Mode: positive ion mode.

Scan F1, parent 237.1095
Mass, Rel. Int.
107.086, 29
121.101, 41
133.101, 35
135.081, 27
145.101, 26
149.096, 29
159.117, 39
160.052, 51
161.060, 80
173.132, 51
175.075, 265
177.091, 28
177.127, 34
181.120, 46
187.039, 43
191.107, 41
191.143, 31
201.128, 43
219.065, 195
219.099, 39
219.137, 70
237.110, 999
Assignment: Ion formula probably C11H18NaO4+. A better scan would help confirm this. Observed at 5.8 min.

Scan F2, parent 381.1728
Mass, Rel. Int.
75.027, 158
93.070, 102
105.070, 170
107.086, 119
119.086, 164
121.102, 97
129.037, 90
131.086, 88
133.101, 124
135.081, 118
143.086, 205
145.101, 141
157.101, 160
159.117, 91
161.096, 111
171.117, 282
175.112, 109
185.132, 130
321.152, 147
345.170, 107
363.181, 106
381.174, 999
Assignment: Neutral losses: C2H4O2 to 321.152. Formula candidates: C20H29O5S+ 0.79. Assuming C20H29O5S+: peaks explained: 345.170 C20H25O5+, 321.152 C18H25O3S+, 185.132 C14H17+, 175.112 C12H15O+, 171.117 C13H15+, 161.096 C11H13O+, 159.117 C12H15+, 157.101 C12H13+, 145.101 C11H13+, 143.086 C11H11+, 135.081 C9H11O+, 131.086 C10H11+, 129.037 C6H9OS+, 119.086 C9H11+, 107.086 C8H11+, 105.070 C8H9+, 93.070 C7H9+, 75.027 C3H7S+. Observed at 5.8 min.

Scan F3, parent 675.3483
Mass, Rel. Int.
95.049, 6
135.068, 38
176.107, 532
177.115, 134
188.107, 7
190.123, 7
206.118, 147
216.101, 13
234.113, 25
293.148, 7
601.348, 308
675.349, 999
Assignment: Neutral losses: C2H2O3 to 601.348. Formula candidates: C35H51N2O11+ 0.30. Observed at 5.7 min.

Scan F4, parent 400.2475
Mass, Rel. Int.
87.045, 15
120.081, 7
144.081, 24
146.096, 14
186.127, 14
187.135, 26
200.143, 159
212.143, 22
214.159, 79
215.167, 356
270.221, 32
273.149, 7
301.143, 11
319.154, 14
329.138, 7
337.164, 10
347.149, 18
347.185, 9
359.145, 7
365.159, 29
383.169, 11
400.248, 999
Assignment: Ion formula probably C24H34NO4+. Observed at 5.7 min.
Annotated peaks: 87.045 = C4H7O2+ | 144.081 = C10H10N+ | 146.096 = C10H12N+ | 200.143 = C14H18N+ | 212.143 = C15H18N+ | 214.159 = C15H20N+ | 215.167 = C15H21N+• | 270.221 = C19H28N+ | 400.248 = precursor

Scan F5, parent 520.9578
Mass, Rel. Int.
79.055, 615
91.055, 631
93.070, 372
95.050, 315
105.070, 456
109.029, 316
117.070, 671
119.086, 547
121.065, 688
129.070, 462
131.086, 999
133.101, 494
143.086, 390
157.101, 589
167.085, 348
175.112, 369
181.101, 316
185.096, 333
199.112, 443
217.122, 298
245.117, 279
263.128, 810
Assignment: By mass alone: 157.101 C12H13+, 143.086 C11H11+, 131.086 C10H11+, 129.070 C10H9+, 121.065 C8H9O+, 119.086 C9H11+, 117.070 C9H9+, 109.029 C6H5O2+, 105.070 C8H9+, 95.050 C6H7O+, 93.070 C7H9+, 91.055 C7H7+, 79.055 C6H7+. Possible markers: 91.055 (benzyl or tropylium). Observed at 5.8 min.

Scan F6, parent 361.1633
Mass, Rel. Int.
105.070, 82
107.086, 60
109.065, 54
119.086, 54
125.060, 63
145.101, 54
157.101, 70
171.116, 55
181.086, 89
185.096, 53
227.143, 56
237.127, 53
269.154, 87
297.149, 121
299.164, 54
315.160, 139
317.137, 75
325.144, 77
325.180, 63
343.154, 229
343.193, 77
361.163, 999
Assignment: Ion C20H25O6+, likely [M+H]+ of C20H24O6; structure open. Observed at 5.8 min.
Annotated peaks: 105.070 = C8H9+ | 107.086 = C8H11+ | 109.065 = C7H9O+ | 119.086 = C9H11+ | 125.060 = C7H9O2+ | 145.101 = C11H13+ | 157.101 = C12H13+ | 171.116 = C13H15+ | 181.086 = C10H13O3+ | 185.096 = C13H13O+ | 227.143 = C16H19O+ | 237.127 = C17H17O+ | 269.154 = C18H21O2+ (loss of C2H4O4) | 297.149 = C19H21O3+ (loss of CH2O2 + H2O) | 299.164 = C19H23O3+ (loss of CH2O3) | 315.160 = C19H23O4+ (loss of CH2O2) | 325.144 = C20H21O4+ (loss of 2 H2O) | 343.154 = C20H23O5+ (loss of H2O) | 361.163 = precursor

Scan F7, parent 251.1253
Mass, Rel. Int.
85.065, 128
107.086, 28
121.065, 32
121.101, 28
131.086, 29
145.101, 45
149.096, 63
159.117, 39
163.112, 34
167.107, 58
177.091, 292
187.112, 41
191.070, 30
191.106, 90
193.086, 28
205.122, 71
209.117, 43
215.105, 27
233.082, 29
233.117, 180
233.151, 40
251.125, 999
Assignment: Ion formula probably C12H20NaO4+. A better scan would help confirm this. Observed at 5.8 min.
Annotated peaks: 85.065 = C5H9O+ | 107.086 = C8H11+ | 121.065 = C8H9O+ | 131.086 = C10H11+ | 145.101 = C11H13+ | 149.096 = C10H13O+ | 159.117 = C12H15+ (loss of H5NaO4) | 163.112 = C11H15O+ (loss of CH5NaO3) | 167.107 = C10H15O2+ (loss of C2H5NaO2) | 177.091 = C11H13O2+ (loss of CH7NaO2) | 191.106 = C12H15O2+ (loss of H5NaO2) | 209.117 = C12H17O3+ (loss of H3NaO) | 251.125 = precursor

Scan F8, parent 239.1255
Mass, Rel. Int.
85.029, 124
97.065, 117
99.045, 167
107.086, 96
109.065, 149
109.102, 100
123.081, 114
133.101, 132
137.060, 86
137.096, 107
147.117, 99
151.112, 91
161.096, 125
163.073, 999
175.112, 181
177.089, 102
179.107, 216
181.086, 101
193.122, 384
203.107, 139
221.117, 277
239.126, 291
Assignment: Ion formula probably C11H20NaO4+. Observed at 5.8 min.
Annotated peaks: 85.029 = C4H5O2+ | 97.065 = C6H9O+ | 99.045 = C5H7O2+ | 107.086 = C8H11+ | 109.065 = C7H9O+ | 109.102 = C8H13+ | 123.081 = C8H11O+ | 137.060 = C8H9O2+ | 137.096 = C9H13O+ | 147.117 = C11H15+ (loss of H5NaO4) | 151.112 = C10H15O+ (loss of CH5NaO3) | 161.096 = C11H13O+ (loss of H7NaO3) | 163.073 = C8H12NaO2+ (loss of C3H8O2) | 177.089 = C9H14NaO2+ (loss of C2H6O2) | 179.107 = C11H15O2+ (loss of H5NaO2) | 239.126 = precursor

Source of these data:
Source given for the study: environmental samples
MS platform: Q Exactive
Preparation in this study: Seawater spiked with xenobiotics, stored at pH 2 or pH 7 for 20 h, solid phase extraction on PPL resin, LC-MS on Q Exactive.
Dose: 100 ng
Treatment: xenobiotic mix spike
Setting: coastal seawater pier
Material: seawater extracted on PPL resin
Time: 20 h
Storage ph: 7
Study: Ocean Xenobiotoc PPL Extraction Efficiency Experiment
